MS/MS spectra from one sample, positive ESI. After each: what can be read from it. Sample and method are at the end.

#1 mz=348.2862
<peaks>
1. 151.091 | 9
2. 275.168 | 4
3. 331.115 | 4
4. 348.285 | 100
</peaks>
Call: Ion formula probably C20H39NNaO2+. Another ion of the same compound would help confirm this. RT = 414 s

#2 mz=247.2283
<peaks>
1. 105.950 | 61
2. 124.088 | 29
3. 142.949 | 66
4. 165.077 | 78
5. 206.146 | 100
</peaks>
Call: Ion formula probably C14H31O3+. Another ion of the same compound would help confirm this. RT = 416 s

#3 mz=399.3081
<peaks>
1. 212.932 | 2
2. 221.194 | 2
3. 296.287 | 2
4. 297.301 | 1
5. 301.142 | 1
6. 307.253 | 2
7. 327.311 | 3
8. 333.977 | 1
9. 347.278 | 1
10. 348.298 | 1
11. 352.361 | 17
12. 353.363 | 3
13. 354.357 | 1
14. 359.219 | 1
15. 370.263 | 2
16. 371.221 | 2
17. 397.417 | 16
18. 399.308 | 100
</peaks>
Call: Composition C21H44NaO5+; not identified further. Another ion of the same compound would help confirm this. RT = 416 s

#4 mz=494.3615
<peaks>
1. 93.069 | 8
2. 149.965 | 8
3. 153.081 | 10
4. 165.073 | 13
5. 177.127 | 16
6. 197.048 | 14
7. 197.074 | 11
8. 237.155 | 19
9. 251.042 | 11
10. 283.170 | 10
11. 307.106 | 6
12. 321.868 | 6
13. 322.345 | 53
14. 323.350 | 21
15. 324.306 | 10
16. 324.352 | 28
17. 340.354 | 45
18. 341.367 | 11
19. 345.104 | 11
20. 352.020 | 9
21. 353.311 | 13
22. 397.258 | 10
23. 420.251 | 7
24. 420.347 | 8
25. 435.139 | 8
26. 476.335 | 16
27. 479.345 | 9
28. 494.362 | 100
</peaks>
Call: A weak lead: LPE O-20:1, C25H52NO6P, [M+H]+. RT = 426 s

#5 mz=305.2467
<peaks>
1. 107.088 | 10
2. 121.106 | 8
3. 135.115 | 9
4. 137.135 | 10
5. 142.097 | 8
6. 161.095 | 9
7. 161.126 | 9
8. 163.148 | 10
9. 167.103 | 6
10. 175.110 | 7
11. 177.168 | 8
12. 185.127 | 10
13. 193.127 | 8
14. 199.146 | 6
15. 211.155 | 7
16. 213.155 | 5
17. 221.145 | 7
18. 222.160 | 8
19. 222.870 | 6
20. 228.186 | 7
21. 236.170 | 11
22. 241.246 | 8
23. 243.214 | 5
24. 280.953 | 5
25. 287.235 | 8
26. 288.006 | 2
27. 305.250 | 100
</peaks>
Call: Losses from the precursor: H2O to 287.235. Small ions: 163.148 C12H19+. RT = 430 s

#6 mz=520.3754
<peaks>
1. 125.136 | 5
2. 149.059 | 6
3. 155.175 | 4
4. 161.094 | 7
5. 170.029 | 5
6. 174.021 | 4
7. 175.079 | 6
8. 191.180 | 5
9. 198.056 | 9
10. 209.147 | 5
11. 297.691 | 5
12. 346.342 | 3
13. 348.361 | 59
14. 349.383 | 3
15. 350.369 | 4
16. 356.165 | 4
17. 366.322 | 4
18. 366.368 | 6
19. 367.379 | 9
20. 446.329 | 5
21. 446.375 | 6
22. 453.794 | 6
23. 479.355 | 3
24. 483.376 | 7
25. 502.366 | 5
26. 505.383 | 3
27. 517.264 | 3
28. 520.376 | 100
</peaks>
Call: Likely the lipid LPE O-22:2 (C27H54NO6P, [M+H]+). (p = 0.74). RT = 431 s.
Peak formulas, by exact mass: 520.376 = precursor; 502.366 = C27H53NO5P+ (loss of H2O); 446.375 = C25H53NO3P+ (loss of C2H2O3); 349.383 = C25H49+; 348.361 = C24H46N+; 191.180 = C14H23+; 149.059 = C9H9O2+

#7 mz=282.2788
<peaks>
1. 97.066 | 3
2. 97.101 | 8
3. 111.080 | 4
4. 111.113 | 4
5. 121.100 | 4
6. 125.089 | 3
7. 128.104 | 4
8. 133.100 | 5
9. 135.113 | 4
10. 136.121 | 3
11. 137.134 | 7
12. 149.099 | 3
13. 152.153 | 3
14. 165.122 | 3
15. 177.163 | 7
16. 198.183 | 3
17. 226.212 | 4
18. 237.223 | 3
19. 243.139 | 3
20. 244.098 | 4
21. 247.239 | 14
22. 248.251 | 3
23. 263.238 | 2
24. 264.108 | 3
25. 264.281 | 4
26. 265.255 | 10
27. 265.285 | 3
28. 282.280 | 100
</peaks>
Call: Composition C18H36NO+; not identified further. RT = 432 s

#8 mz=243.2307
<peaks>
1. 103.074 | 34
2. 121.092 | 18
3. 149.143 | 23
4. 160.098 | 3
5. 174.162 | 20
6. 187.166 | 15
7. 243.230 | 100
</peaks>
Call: Ion formula probably C15H31O2+. RT = 434 s

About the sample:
Organism or sample type: Homo sapiens
Instrument: maXis
Preparation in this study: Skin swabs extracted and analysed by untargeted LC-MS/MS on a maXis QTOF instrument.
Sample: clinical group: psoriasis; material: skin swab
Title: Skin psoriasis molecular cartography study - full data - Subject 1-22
